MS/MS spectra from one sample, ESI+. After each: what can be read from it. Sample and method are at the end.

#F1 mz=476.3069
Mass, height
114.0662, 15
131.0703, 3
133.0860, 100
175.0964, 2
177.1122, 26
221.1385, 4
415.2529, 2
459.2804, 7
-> Likely decaethylene glycol, OCCOCCOCCOCCOCCOCCOCCOCCOCCOCCO (C20H42O11, [M+NH4]+). Likely class: Organooxygen compounds. Estimated probability 0.86. Eluted at 2.3 min.
Annotated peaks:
m/z 133.0860 C6H13O3+ (piece *CCOCCOCCO)
m/z 177.1122 C8H17O4+ (piece *CCOCCOCCOCCO)
m/z 459.2804 C20H43O11+ (NH3 lost)
Ranked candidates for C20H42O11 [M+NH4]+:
decaethylene glycol, OCCOCCOCCOCCOCCOCCOCCOCCOCCOCCO, p=0.86
not listed, p=0.14

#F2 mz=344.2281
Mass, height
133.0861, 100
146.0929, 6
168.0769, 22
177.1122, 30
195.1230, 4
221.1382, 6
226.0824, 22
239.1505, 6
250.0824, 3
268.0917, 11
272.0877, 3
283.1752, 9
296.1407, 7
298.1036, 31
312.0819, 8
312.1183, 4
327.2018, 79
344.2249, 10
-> Likely heptaethylene glycol, OCCOCCOCCOCCOCCOCCOCCO (C14H30O8, [M+NH4]+). This scan alone may not settle the call. Estimated probability 0.83. Eluted at 2.4 min.
Annotated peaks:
m/z 133.0861 C6H13O3+ (piece *CCOCCOCCO)
m/z 177.1122 C8H17O4+ (piece *CCOCCOCCOCCO)
m/z 283.1752 C12H27O7+ (piece *OCCOCCOCCOCCOCCOCCO)
m/z 327.2018 C14H31O8+ (NH3 lost)
m/z 344.2249 precursor
Ranked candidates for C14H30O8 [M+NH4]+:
heptaethylene glycol, OCCOCCOCCOCCOCCOCCOCCO, p=0.83
not listed, p=0.17

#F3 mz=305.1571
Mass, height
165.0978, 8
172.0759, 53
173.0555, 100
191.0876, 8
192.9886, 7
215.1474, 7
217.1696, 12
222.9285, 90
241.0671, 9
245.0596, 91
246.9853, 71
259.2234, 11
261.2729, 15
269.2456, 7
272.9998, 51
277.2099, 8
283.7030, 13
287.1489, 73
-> Composition C12H26NaO7+; not identified further. This ion alone may not settle the call. Eluted at 2.4 min.

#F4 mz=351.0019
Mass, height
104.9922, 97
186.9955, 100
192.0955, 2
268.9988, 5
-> Likely salt cluster ion: C8H12O8Na5+. Estimated probability 0.97. Eluted at 2.5 min.

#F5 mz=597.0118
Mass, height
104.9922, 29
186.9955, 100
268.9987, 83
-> Likely salt cluster ion: C14H21O14Na8+. Estimated probability 0.94. Eluted at 2.5 min.

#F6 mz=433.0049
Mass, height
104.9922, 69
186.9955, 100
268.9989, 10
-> Likely salt cluster ion: C10H15O10Na6+. Estimated probability 0.87. Eluted at 2.5 min.

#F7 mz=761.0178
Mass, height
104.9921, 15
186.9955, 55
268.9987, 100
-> Likely salt cluster ion: C18H27O18Na10+. Estimated probability 0.85. Eluted at 2.5 min.

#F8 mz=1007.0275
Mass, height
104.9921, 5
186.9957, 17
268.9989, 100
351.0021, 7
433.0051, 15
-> Likely salt cluster ion: C24H36O24Na13+. Estimated probability 0.54. Eluted at 2.5 min.

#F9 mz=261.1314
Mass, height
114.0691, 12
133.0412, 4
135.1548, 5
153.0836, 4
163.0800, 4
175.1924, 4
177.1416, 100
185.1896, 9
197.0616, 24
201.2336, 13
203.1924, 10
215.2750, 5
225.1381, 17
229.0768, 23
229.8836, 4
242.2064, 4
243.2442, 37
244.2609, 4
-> Ion formula probably C10H22NaO6+. This ion alone may not settle the call. Eluted at 2.6 min.

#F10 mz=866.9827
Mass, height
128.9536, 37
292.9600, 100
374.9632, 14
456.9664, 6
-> Likely salt cluster ion: C16H26N2O23Na11+. This scan alone may not settle the call. Estimated probability 0.70. Eluted at 2.7 min.

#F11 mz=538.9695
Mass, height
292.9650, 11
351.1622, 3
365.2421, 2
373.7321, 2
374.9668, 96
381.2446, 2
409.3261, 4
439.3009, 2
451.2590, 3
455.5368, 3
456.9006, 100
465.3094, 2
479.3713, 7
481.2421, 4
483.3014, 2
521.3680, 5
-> Likely inorganic or metal-containing ion. Estimated probability 0.80. Eluted at 2.8 min.

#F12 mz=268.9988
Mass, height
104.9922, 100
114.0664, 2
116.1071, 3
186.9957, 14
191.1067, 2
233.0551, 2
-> Likely salt cluster ion: C6H9O6Na4+. Estimated probability 0.97. Eluted at 2.9 min.

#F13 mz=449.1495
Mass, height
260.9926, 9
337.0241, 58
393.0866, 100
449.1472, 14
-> Neutral losses: C4H8 to 393.0866. Tentative formulas, best first: C20H25N4O6S+ 0.10. Eluted at 2.9 min.

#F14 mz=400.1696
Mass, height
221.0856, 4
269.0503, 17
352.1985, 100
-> Ion formula probably C21H26N3O3S+. This scan alone may not settle the call. Eluted at 2.9 min.

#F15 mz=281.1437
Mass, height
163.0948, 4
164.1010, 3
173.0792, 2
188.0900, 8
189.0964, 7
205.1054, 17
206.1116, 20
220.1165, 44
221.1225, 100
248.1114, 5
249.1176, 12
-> Neutral losses: CH4O to 249.1176, C2H4O2 to 221.1225, C2H5NO2 to 206.1116. Eluted at 3.0 min.

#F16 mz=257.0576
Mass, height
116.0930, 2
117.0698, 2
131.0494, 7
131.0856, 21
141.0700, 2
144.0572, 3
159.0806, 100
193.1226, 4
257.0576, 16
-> Neutral losses: H3PO4 to 159.0806. Low-mass fragments fit 131.0856 C10H11+. Tentative formulas, best first: C11H14O5P+ 0.23; C12H14ClO4+ 0.16. Eluted at 3.0 min.

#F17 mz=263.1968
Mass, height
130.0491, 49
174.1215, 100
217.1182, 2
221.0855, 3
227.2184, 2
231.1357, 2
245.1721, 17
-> Composition C12H27N2O4+; not identified further. This scan alone may not settle the call. Some main peaks are unassigned, so the spectrum may be mixed. Eluted at 3.0 min.

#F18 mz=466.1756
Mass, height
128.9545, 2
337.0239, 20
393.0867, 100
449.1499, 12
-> Neutral losses: NH3 to 449.1499. Eluted at 3.1 min.

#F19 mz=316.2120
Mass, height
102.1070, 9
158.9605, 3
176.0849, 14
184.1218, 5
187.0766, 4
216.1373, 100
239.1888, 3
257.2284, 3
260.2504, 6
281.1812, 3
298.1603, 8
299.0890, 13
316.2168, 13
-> Composition C16H30NO5+; not identified further. This scan alone may not settle the call. Eluted at 3.2 min.

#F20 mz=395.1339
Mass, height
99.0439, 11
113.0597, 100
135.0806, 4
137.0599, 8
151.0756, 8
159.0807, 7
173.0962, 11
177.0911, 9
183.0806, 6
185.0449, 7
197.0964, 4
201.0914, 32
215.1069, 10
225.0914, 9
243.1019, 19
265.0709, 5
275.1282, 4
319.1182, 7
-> Tentative formulas, best first: C19H23O9+ 0.84. Assuming C19H23O9+: fragment formulas: 319.1182 C17H19O6+, 275.1282 C16H19O4+, 265.0709 C13H13O6+, 243.1019 C15H15O3+, 225.0914 C15H13O2+, 215.1069 C14H15O2+, 201.0914 C13H13O2+, 197.0964 C14H13O+, 185.0449 C8H9O5+, 183.0806 C13H11O+, 177.0911 C11H13O2+, 173.0962 C12H13O+, 159.0807 C11H11O+, 151.0756 C9H11O2+, 137.0599 C8H9O2+, 135.0806 C9H11O+, 113.0597 C6H9O2+, 99.0439 C5H7O2+. Eluted at 3.2 min.

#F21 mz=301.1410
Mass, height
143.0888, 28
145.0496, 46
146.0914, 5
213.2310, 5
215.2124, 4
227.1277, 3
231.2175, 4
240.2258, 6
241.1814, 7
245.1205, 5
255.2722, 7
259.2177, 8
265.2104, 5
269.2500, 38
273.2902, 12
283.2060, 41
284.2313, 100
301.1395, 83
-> Composition C16H22NaO4+; not identified further. This ion alone may not settle the call. Eluted at 3.3 min.

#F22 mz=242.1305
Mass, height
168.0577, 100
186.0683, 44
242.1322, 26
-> Likely threo-Dihydrobupropion, CC(NC(C)(C)C)C(O)c1cccc(Cl)c1 (C13H20ClNO, [M+H]+). Likely class: Benzene and substituted derivatives. Estimated probability 0.78. Eluted at 3.3 min.
Annotated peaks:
m/z 168.0577 C9H11ClN+ (C4H10O lost)
m/z 186.0683 C9H13ClNO+ (piece *NC(C)C(O)c1cccc(Cl)c1)
m/z 242.1322 precursor
Ranked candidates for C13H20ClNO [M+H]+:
threo-Dihydrobupropion, CC(NC(C)(C)C)C(O)c1cccc(Cl)c1, p=0.78
not listed, p=0.22

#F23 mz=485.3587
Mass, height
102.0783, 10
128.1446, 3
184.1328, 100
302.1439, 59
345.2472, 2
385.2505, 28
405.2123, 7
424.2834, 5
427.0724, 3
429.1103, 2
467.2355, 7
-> Likely formula C26H48N2O6 ([M+H]+, ion C26H49N2O6+). This scan alone may not settle the call. Estimated probability 0.92. Eluted at 3.4 min.
Annotated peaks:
m/z 184.1328 C10H18NO2+
Ranked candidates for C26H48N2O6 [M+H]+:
CC1(C)CC(OC(=O)CCC(=O)OC2CC(C)(C)N(CCO)C(C)(C)C2)CC(C)(C)N1CCO, p=0.44
CCON1C(C)(C)CC(OC(=O)CCC(=O)OC2CC(C)(C)N(OCC)C(C)(C)C2)CC1(C)C, p=0.05
not listed, p=0.51

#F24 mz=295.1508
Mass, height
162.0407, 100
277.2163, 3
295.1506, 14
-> Low-mass fragments fit 162.0407 C6H4N5O+. Tentative formulas, best first: C12H19N6O3+ 0.11. Eluted at 3.4 min.

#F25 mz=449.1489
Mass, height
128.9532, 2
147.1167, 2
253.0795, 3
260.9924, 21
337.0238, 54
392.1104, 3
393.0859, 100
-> Neutral losses: C4H8 to 393.0859. Tentative formulas, best first: C20H25N4O6S+ 0.44. Eluted at 3.4 min.

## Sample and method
Instrument: LTQ Velos ETD
Method: lipidomics LC-MS/MS positive mode
Run type: pooled QC
Dataset: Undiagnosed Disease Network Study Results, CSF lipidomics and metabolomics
